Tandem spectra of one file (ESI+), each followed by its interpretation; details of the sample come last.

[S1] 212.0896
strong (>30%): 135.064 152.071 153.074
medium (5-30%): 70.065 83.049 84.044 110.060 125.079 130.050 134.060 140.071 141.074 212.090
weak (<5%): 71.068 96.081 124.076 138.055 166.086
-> The ion is C8H15NNaO4+. Another ion of the same compound would help confirm this. RT 82 s.

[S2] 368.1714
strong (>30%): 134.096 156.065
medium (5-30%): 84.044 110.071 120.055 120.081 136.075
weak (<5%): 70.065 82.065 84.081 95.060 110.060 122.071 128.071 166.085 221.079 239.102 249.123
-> By mass alone: 156.065 C7H10NO3+, 136.075 C8H10NO+, 134.096 C9H12N+, 120.081 C8H10N+, 120.055 C6H6N3+, 110.071 C5H8N3+, 84.044 C4H6NO+. Often a marker: 120.081 (phenylalanine immonium); isomers are possible. Candidate ion formulas, none certain: C19H22N5O3+ (93% of fragment height). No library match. RT 72 s.

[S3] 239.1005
strong (>30%): 136.076 [C8H10NO+] 151.084 [C6H12N2NaO+ (C3H4O3 lost)] 239.101 [precursor]
medium (5-30%): 70.065 [C4H8N+] 84.080 [C5H10N+] 85.028 [C4H5O2+] 89.059 [C4H9O2+] 91.054 [C7H7+] 94.028 [C5H4NO+] 108.044 [C6H6NO+] 108.081 [C7H10N+] 109.076 [C6H9N2+] 110.060 [C6H8NO+] 110.071 134.096 152.068 [C6H11NNaO2+ (C3H5NO2 lost)] 174.968 180.066 [C9H10NO3+ (H6NNaO lost)]
-> Tentatively 2,5-Bis(acetylamino)pentanoic acid, CC(=O)NCCCC(NC(C)=O)C(=O)O (C9H16N2O4, [M+Na]+). Class: Carboxylic acids and derivatives. A better scan would help confirm this. RT 73 s.
Candidates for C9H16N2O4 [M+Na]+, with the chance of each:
0.67 2,5-Bis(acetylamino)pentanoic acid, CC(=O)NCCCC(NC(C)=O)C(=O)O
0.33 something else

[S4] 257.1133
strong (>30%): 108.044 [C6H6NO+] 125.071 [C6H9N2O+]
medium (5-30%): 69.033 [C4H5O+] 80.049 [C5H6N+] 82.065 [C5H8N+] 97.028 [C5H5O2+] 126.079 128.070 [C6H10NO2+] 149.023 [C8H5O3+] 240.087 [C11H14NO5+ (NH3 lost)] 257.113 [precursor]
weak (<5%): 56.049 [C3H6N+] 70.065 85.028 [C4H5O2+] 96.044 [C5H6NO+] 98.060 109.052 111.055
-> Tentatively 1-(beta-Ribofuranosyl)-1,4-dihydronicotinamide, NC(=O)C1=CN(C2OC(CO)C(O)C2O)C=CC1 (C11H16N2O5, [M+H]+). RT 74 s.
Candidates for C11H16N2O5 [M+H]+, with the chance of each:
0.52 1-(beta-Ribofuranosyl)-1,4-dihydronicotinamide, NC(=O)C1=CN(C2OC(CO)C(O)C2O)C=CC1
0.48 something else

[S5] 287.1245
strong (>30%): 84.045 [C4H6NO+] 130.051 [C5H8NO3+]
medium (5-30%): 70.065 [C4H8N+] 74.024 [C2H4NO2+] 84.081 [C5H10N+] 88.076 [C4H10NO+] 102.055 [C4H8NO2+] 116.071 [C5H10NO2+] 124.076 [C7H10NO+] 134.097 [C9H12N+] 182.083
weak (<5%): 136.077 138.972 154.087 [C8H12NO2+] 156.983 181.098 184.965 245.995
-> Likely formula C12H18N2O6 ([M+H]+, ion C12H19N2O6+). Class: Carboxylic acids and derivatives. RT 78 s.
Candidates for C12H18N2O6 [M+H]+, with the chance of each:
0.13 CC(=O)NC(CCC(=O)N1CCCC1C(=O)O)C(=O)O (in silico)
0.87 something else

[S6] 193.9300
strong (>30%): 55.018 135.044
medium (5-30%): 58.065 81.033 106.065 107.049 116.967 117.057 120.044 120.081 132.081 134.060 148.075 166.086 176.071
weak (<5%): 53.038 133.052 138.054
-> No formula scored well. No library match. RT 71 s.

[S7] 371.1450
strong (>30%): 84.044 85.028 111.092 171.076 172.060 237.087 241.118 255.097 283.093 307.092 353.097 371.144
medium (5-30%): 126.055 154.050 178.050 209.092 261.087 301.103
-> Losses from the precursor: C6H10O5 to 209.092. Candidate ion formulas, none certain: C16H23N2O8+ (95% of fragment height). Top candidate: [M+H]+ of C16H22N2O8. Assuming C16H23N2O8+: fragments: 307.092 C14H15N2O6+, 301.103 C12H17N2O7+, 283.093 C12H15N2O6+, 261.087 C13H13N2O4+, 255.097 C11H15N2O5+, 241.118 C11H17N2O4+, 237.087 C11H13N2O4+, 209.092 C10H13N2O3+, 178.050 C9H8NO3+, 172.060 C7H10NO4+, 171.076 C7H11N2O3+, 154.050 C7H8NO3+, 126.055 C6H8NO2+, 111.092 C6H11N2+, 85.028 C4H5O2+, 84.044 C4H6NO+. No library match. RT 56 s.

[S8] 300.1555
strong (>30%): 70.065 [C4H8N+] 84.044 [C4H6NO+] 85.028 [C4H5O2+] 124.039 [C6H6NO2+] 130.050 [C5H8NO3+] 134.060 [C8H8NO+] 162.055 [C9H8NO2+] 171.076 [C7H11N2O3+] 180.066 [C9H10NO3+] 208.060 [C10H10NO4+ (C3H12N2O lost)]
medium (5-30%): 84.080 [C5H10N+] 114.055 [C5H8NO2+] 125.023 [C6H5O3+] 141.066 [C6H9N2O2+] 152.034 [C7H6NO3+] 170.045 [C7H8NO4+] 190.050 [C10H8NO3+] 236.056
-> Best ion formula, uncertain: C13H22N3O5+. RT 65 s.

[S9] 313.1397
strong (>30%): 84.081 [C5H10N+] 97.076 [C5H9N2+] 126.091 [C7H12NO+] 142.097 143.082 [C6H11N2O2+] 183.113 [C9H15N2O2+] 212.053 313.141 [precursor]
medium (5-30%): 68.049 [C4H6N+] 70.065 [C4H8N+] 74.060 [C3H8NO+] 85.028 [C4H5O2+] 87.044 [C4H7O2+] 125.071 [C6H9N2O+] 142.048 153.102 [C8H13N2O+] 194.042 227.103
-> Best ion formula, uncertain: C14H21N2O6+. This spectrum alone may not be enough to confirm it. RT 70 s.

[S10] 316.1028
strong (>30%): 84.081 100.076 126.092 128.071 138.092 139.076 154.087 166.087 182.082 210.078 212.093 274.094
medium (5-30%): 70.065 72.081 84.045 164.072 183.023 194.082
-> The ion is C13H18NO8+. A better scan would help confirm this. RT 76 s.

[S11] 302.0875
strong (>30%): 58.065 [C3H8N+] 60.081 [C3H10N+] 70.065 [C4H8N+] 72.081 [C4H10N+] 84.081 [C5H10N+] 86.060 [C4H8NO+] 114.055 [C5H8NO2+] 126.091 [C7H12NO+] 128.070 [C6H10NO2+] 131.118 150.055 [C8H8NO2+] 156.065 [C7H10NO3+] 178.050 [C9H8NO3+] 224.056 [C10H10NO5+ (C2H6O3 lost)]
medium (5-30%): 100.039 [C4H6NO2+] 100.075 [C5H10NO+] 168.065 [C8H10NO3+] 206.045 [C10H8NO4+ (C2H8O4 lost)]
-> Likely formula C12H15NO8 ([M+H]+, ion C12H16NO8+). Class: Carboxylic acids and derivatives. RT 75 s.

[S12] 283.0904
strong (>30%): 95.060 [C5H7N2+] 134.096 [C9H12N+] 137.068 [C5H10N2NaO+] 153.102 [C8H13N2O+] 154.047 [C5H9NNaO3+] 165.063 [C6H10N2NaO2+] 183.074 [C6H12N2NaO3+] 283.091 [precursor]
medium (5-30%): 70.065 [C4H8N+] 84.044 [C4H6NO+] 85.028 [C4H5O2+] 131.974 135.100 136.075 [C8H10NO+] 152.031 [C5H7NNaO3+] 156.997 170.043 [C5H9NNaO4+] 171.013
-> Likely formula C10H16N2O6 ([M+Na]+, ion C10H16N2NaO6+). Another ion of the same compound would help confirm this. RT 72 s.

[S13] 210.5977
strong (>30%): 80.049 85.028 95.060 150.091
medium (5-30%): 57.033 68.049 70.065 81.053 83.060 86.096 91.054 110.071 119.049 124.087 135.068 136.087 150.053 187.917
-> No formula scored well. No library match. RT 64 s.

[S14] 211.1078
strong (>30%): 134.060 [C8H8NO+ (C2H7NO2 lost)] 152.071 [C8H10NO2+ (C2H5NO lost)]
medium (5-30%): 124.076 [C7H10NO+ (C3H5NO2 lost)] 140.071 [C7H10NO2+ (C3H5NO lost)] 211.108 [precursor]
weak (<5%): 60.044 70.065 [C4H8N+] 96.081 151.087 [C8H11N2O+ (C2H4O2 lost)]
-> Tentatively CC(=O)NCc1c(CO)cnc(C)c1O (C10H14N2O3, [M+H]+). Class: Pyridines and derivatives. RT 83 s.
Candidates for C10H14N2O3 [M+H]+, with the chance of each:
0.64 CC(=O)NCc1c(CO)cnc(C)c1O
0.04 CC(=O)NCc1c(C)cc(C)n(O)c1=O
0.04 CC(=O)OCc1cnc(C)c(O)c1CN
0.28 something else

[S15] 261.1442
strong (>30%): 84.044 [C4H6NO+] 86.096 [C5H12N+] 130.050 [C5H8NO3+]
medium (5-30%): 88.039 [C3H6NO2+] 90.055 [C3H8NO2+] 102.055 [C4H8NO2+] 110.060 [C6H8NO+] 120.081 [C8H10N+] 128.070 [C6H10NO2+] 148.060 [C5H10NO4+] 156.066 [C7H10NO3+]
weak (<5%): 56.049 70.065 82.065 [C5H8N+] 86.060 136.076 155.082
-> [M+H]+ of C11H20N2O5; a weak lead is Leu-Glu, CC(C)CC(N)C(=O)NC(CCC(=O)O)C(=O)O or something close to it. Class: Carboxylic acids and derivatives. RT 79 s.

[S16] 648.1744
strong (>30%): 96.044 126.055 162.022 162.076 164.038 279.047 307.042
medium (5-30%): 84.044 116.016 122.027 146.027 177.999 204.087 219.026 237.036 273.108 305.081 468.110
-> Losses from the precursor: C6H12O6 to 468.110. By mass alone: 162.076 C6H12NO4+, 126.055 C6H8NO2+, 96.044 C5H6NO+, 84.044 C4H6NO+. Often a marker: 84.044 (glutamate or glutamine fragment); isomers are possible. No formula scored well. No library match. RT 74 s.

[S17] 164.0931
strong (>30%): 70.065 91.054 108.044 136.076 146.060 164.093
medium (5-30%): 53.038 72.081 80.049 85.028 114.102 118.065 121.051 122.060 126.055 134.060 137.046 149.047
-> Likely formula C7H9N5 ([M+H]+, ion C7H10N5+). RT 66 s.

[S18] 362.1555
strong (>30%): 128.070 [C6H10NO2+]
medium (5-30%): 70.065 [C4H8N+] 72.081 [C4H10N+] 82.065 [C5H8N+] 84.044 [C4H6NO+] 84.080 [C5H10N+] 88.039 [C3H6NO2+] 102.055 [C4H8NO2+] 130.050 [C5H8NO3+] 134.045 [C4H8NO4+] 136.062 150.077 152.070 [C8H10NO2+] 173.092 [C7H13N2O3+] 183.113 [C9H15N2O2+] 198.076 [C9H12NO4+] 201.123 [C9H17N2O3+] 233.114
-> Likely formula C14H23N3O8 ([M+H]+, ion C14H24N3O8+). Class: Carboxylic acids and derivatives. A better scan would help confirm this. RT 67 s.

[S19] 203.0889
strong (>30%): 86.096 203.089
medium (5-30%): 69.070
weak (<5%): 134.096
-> No formula scored well. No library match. RT 77 s.

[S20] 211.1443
strong (>30%): 70.065 [C4H8N+]
medium (5-30%): 80.050 [C5H6N+] 81.053 82.065 [C5H8N+] 83.061 [C4H7N2+] 85.029 [C4H5O2+] 86.032 86.097 [C5H12N+] 95.061 [C5H7N2+] 98.060 [C5H8NO+] 110.061 [C6H8NO+] 114.056 [C5H8NO2+ (C6H11N lost)] 124.087 127.087 [C6H11N2O+ (C5H8O lost)] 138.129 150.092 187.918 211.146 [precursor]
-> [M+H]+ of C11H18N2O2; probably Cyclo(proline-leucine), CC(C)CC1NC(=O)C2CCCN2C1=O or a near isomer. Class: Carboxylic acids and derivatives. RT 64 s.
Candidates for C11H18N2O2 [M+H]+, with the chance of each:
0.77 Cyclo(proline-leucine), CC(C)CC1NC(=O)C2CCCN2C1=O
0.23 something else

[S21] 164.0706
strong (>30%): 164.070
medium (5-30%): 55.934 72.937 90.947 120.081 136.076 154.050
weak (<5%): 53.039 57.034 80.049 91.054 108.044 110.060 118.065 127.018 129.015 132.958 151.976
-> Best ion formula, uncertain: C9H10NO2+. RT 65 s.

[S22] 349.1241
strong (>30%): 84.044 [C4H6NO+] 128.070 [C6H10NO2+] 136.062 137.065 138.055 [C7H8NO2+] 156.065 [C7H10NO3+] 186.076 [C8H12NO4+]
medium (5-30%): 82.065 [C5H8N+] 84.081 [C5H10N+] 98.060 [C5H8NO+] 102.055 [C4H8NO2+] 110.060 [C6H8NO+] 126.055 [C6H8NO2+] 130.050 [C5H8NO3+] 137.046 140.071 [C7H10NO2+] 144.065 [C6H10NO3+] 174.076 [C7H12NO4+]
-> Likely formula C13H20N2O9 ([M+H]+, ion C13H21N2O9+). Class: Carboxylic acids and derivatives. RT 65 s.

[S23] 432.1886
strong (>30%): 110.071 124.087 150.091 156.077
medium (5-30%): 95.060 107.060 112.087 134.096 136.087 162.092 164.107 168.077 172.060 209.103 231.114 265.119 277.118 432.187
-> By mass alone: 172.060 C7H10NO4+, 168.077 C7H10N3O2+, 164.107 C10H14NO+, 156.077 C6H10N3O2+, 150.091 C9H12NO+, 136.087 C7H10N3+, 134.096 C9H12N+, 124.087 C6H10N3+, 112.087 C5H10N3+, 110.071 C5H8N3+, 107.060 C6H7N2+, 95.060 C5H7N2+. Often a marker: 110.071 (histidine immonium); isomers are possible. Candidate ion formulas, none certain: C20H26N5O6+ (96% of fragment height). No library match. RT 78 s.

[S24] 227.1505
strong (>30%): 72.080 [C4H10N+] 114.091 [C6H12NO+] 168.113 [C8H14N3O+ (C2H5NO lost)] 227.150 [precursor]
medium (5-30%): 60.044 [C2H6NO+] 70.065 [C4H8N+] 72.044 [C3H6NO+] 86.060 [C4H8NO+] 86.096 [C5H12N+] 97.076 [C5H9N2+] 113.107 [C6H13N2+] 114.066 [C4H8N3O+] 115.086 [C5H11N2O+] 140.118 [C7H14N3+ (C3H5NO2 lost)] 156.113 [C7H14N3O+ (C3H5NO lost)] 185.140 [C8H17N4O+ (C2H2O lost)]
weak (<5%): 68.049 [C4H6N+] 98.096 [C6H12N+]
-> Likely formula C10H18N4O2 ([M+H]+, ion C10H19N4O2+). RT 74 s.

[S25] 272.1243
strong (>30%): 81.033 [C5H5O+] 138.055 [C7H8NO2+]
medium (5-30%): 56.049 [C3H6N+] 98.060 [C5H8NO+] 100.039 [C4H6NO2+] 101.071 [C4H9N2O+] 109.028 [C6H5O2+] 110.060 [C6H8NO+] 126.055 [C6H8NO2+] 127.039 [C6H7O3+] 130.050 [C5H8NO3+] 144.066 [C6H10NO3+] 152.071 [C8H10NO2+] 180.066 [C9H10NO3+ (C2H8N2O2 lost)]
weak (<5%): 84.044 [C4H6NO+] 96.044 99.044 101.023
-> Likely formula C11H17N3O5 ([M+H]+, ion C11H18N3O5+). Class: Carboxylic acids and derivatives. RT 69 s.

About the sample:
Organism or sample type: Amycolatopsis japonicum
Acquired on: Orbitrap ID-X
Preparation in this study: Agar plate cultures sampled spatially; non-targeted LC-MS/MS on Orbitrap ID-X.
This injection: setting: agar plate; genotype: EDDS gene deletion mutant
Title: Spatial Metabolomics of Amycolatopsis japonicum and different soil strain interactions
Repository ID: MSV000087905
